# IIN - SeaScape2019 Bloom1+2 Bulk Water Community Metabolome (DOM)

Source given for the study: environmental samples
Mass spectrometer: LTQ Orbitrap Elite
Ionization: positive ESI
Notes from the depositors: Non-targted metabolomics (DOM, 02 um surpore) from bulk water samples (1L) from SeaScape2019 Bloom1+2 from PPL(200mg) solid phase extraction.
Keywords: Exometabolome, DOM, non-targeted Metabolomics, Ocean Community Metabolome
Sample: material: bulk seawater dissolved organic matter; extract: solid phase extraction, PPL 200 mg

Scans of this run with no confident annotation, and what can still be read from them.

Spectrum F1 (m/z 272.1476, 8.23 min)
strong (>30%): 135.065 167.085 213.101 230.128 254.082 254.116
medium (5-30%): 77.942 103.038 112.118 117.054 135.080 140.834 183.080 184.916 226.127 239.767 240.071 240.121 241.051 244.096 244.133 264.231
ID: Fragments with one fitting formula: 135.065 C5H11O4+, 117.054 C5H9O3+. No confident formula. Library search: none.

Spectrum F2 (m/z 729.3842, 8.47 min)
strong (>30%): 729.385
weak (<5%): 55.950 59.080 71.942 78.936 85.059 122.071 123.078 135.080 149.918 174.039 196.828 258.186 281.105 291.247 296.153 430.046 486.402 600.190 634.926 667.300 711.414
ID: Ion formula C31H62NaO17+; adduct and structure open. This ion alone may not settle the call.

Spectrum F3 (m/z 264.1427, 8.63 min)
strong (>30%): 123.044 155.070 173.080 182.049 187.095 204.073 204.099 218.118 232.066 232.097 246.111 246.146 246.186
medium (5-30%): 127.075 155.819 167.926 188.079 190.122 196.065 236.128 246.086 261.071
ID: Neutral losses: C3H9NO2 to 173.080. Fragments with one fitting formula: 127.075 C7H11O2+. No confident formula. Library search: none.
